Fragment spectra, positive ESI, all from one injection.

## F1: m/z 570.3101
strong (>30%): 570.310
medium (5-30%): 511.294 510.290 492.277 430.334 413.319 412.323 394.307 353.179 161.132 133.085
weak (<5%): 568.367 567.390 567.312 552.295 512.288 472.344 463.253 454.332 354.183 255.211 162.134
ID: Likely formula C29H47NO8S ([M+H]+, ion C29H48NO8S+). Retention time: 3.7 min.

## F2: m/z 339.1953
strong (>30%): 339.196 265.157 147.080
medium (5-30%): 321.189 316.165 266.163 211.109 187.112 185.099 179.106 173.095 171.081 167.087 159.083 158.072 153.091 148.086 145.063 133.101 124.073 107.082 105.069
ID: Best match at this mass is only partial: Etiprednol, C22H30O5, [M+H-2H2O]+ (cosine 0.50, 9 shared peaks). Small ions: 133.101 C10H13+, 105.069 C8H9+. Retention time: 3.7 min.

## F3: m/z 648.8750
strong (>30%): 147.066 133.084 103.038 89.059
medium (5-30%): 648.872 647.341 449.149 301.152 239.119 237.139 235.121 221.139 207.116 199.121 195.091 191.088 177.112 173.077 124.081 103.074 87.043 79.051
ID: Small ions: 103.038 C4H7O3+, 89.059 C4H9O2+, 87.043 C4H7O2+. Retention time: 3.7 min.

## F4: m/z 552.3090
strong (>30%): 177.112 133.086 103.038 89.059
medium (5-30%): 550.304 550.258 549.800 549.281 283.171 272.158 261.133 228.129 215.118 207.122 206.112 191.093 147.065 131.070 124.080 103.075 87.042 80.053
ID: Tentative formulas, best first: C28H46N3O6S+ 0.08. Small ions: 133.086 C6H13O3+, 131.070 C6H11O3+, 103.038 C4H7O3+, 89.059 C4H9O2+. Retention time: 3.6 min.

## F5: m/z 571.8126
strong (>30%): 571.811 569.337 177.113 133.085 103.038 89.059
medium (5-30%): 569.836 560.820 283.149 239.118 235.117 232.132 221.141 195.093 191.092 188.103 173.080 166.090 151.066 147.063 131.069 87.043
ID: Small ions: 89.059 C4H9O2+, 87.043 C4H7O2+. Retention time: 3.5 min.

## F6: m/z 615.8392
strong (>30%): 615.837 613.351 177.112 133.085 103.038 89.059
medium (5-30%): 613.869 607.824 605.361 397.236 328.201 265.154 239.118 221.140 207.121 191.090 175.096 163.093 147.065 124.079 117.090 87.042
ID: Small ions: 103.038 C4H7O3+, 89.059 C4H9O2+. Retention time: 3.6 min.

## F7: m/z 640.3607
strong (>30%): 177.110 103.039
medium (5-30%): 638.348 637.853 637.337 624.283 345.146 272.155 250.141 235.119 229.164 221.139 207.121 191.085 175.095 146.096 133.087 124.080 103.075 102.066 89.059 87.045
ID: Small ions: 146.096 C10H12N+, 103.039 C4H7O3+, 102.066 C3H8N3O+, 89.059 C4H9O2+. Retention time: 3.7 min.

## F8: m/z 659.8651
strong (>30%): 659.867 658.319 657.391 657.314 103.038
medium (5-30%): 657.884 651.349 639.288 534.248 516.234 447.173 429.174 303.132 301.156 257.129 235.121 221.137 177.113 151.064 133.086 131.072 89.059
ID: Small ions: 133.086 C6H13O3+, 103.038 C4H7O3+, 89.059 C4H9O2+. Retention time: 3.7 min.

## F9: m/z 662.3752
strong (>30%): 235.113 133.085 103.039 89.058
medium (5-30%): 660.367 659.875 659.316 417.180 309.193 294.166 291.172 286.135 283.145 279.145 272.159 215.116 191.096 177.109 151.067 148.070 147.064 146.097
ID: Small ions: 103.039 C4H7O3+. Retention time: 3.7 min.

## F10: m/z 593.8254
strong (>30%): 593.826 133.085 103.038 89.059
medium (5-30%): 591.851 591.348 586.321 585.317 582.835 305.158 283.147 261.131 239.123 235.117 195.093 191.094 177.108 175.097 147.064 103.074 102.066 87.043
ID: Small ions: 103.038 C4H7O3+, 89.059 C4H9O2+. Retention time: 3.6 min.

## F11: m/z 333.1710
strong (>30%): 333.168 [C19H25O5+ (precursor)] 287.163 [C18H23O3+ (loss of CH2O2)] 269.153 [C18H21O2+ (loss of CH2O2 + H2O)] 121.064 [C8H9O+]
medium (5-30%): 331.131 331.115 315.159 [C19H23O4+ (loss of H2O)] 297.149 292.135 288.167 270.158 251.146 227.143 [C16H19O+] 225.130 210.102 209.096 173.096 [C12H13O+] 161.092 159.079 153.091 147.081 135.080 [C9H11O+]
ID: Best ion formula, uncertain: C19H25O5+. This scan alone may not settle the call. Retention time: 3.6 min.

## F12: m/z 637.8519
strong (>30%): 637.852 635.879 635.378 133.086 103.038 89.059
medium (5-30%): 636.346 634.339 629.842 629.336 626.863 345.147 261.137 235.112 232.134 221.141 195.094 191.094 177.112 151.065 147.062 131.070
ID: Small ions: 133.086 C6H13O3+, 131.070 C6H11O3+, 103.038 C4H7O3+, 89.059 C4H9O2+. Retention time: 3.7 min.

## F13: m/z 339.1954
strong (>30%): 339.196 265.159 147.081 [C10H11O+]
medium (5-30%): 337.168 321.185 [C22H25O2+ (loss of H2O)] 266.166 [C19H22O+•] 237.126 [C17H17O+] 225.126 [C16H17O+] 223.113 199.111 [C14H15O+] 187.112 [C13H15O+] 185.096 [C13H13O+] 173.095 [C12H13O+] 171.082 159.079 [C11H11O+] 153.090 [C9H13O2+] 135.081 119.083 109.101 [C8H13+] 81.069 [C6H9+]
weak (<5%): 293.185 124.074
ID: The ion is C22H27O3+. Retention time: 3.6 min.
Chance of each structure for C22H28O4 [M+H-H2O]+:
vamorolone, CC1CC2C3CCC4=CC(=O)C=CC4(C)C3=CCC2(C)C1(O)C(=O)CO (0.08)
CC(C(=O)O)C1CCC2C3CCC4=CC(=O)C=CC4(C)C3C(=O)CC12C (0.08)
CC1CC2C3CCC4=CC(=O)C=CC4(C)C3=CCC2(C)C1C(=O)C(O)O (0.05)
other (0.79)

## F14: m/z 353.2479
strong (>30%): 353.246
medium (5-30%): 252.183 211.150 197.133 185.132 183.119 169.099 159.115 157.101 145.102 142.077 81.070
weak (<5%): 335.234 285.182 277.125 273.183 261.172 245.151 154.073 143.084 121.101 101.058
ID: Best ion formula, uncertain: C24H33O2+. Retention time: 3.8 min.

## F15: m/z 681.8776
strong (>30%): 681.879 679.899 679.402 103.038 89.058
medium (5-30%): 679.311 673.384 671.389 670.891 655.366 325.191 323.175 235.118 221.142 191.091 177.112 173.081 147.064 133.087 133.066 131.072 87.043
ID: Small ions: 103.038 C4H7O3+, 87.043 C4H7O2+. Retention time: 3.7 min.

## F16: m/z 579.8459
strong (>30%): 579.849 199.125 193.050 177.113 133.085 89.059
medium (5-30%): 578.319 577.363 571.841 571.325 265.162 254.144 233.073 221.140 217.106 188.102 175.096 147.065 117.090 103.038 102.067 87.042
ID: Small ions: 103.038 C4H7O3+, 89.059 C4H9O2+. Retention time: 3.6 min.

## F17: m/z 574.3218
strong (>30%): 177.112 [C8H17O4+] 133.085 [C6H13O3+] 103.038 [C4H7O3+] 89.059 [C4H9O2+]
medium (5-30%): 572.313 572.269 571.811 567.672 543.315 481.257 250.143 [C14H20NO3+] 233.072 229.160 190.117 175.096 [C8H15O4+] 159.110 147.065 [C6H11O4+] 131.070 [C6H11O3+] 124.081 103.075 [C5H11O2+] 102.068 87.043 [C4H7O2+]
ID: Best ion formula, uncertain: C28H48NO11+. Retention time: 3.6 min.

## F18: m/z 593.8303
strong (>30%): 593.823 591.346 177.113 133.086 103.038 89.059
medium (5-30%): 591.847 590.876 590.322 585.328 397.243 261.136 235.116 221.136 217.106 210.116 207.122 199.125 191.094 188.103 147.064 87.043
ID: Small ions: 133.086 C6H13O3+, 103.038 C4H7O3+, 89.059 C4H9O2+, 87.043 C4H7O2+. Retention time: 3.6 min.

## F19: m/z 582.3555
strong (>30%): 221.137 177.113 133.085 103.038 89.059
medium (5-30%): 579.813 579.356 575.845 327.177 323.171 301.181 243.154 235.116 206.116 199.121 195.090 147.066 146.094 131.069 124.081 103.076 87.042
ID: Small ions: 103.076 C5H11O2+, 103.038 C4H7O3+, 89.059 C4H9O2+. Retention time: 3.6 min.

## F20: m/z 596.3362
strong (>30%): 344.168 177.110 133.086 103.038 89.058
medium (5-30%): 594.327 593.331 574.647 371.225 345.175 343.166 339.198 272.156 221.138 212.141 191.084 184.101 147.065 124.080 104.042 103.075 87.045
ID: Small ions: 133.086 C6H13O3+, 103.038 C4H7O3+, 87.045 C4H7O2+. Retention time: 3.6 min.

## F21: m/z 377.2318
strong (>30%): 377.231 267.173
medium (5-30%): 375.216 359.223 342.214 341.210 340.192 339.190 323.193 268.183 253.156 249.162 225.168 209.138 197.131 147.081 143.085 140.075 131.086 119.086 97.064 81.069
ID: The ion is C22H33O5+. Retention time: 3.8 min.

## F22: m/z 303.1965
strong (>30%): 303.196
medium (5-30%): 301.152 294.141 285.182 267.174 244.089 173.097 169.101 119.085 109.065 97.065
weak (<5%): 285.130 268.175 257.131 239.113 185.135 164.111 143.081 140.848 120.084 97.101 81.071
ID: Best ion formula, uncertain: C19H27O3+. This scan alone may not settle the call. Retention time: 3.8 min.

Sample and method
Organism: Homo sapiens
MS platform: maXis impact HD
Preparation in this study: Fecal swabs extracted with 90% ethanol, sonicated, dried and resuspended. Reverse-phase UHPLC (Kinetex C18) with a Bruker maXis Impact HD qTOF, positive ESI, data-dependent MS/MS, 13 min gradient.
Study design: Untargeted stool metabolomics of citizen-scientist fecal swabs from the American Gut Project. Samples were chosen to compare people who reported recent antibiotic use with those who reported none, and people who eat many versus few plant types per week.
Material: stool (fecal swab)
Extract: 90% ethanol-water
Method: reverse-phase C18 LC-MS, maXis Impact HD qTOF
Study: American Gut Phase 1 - Metabolomics
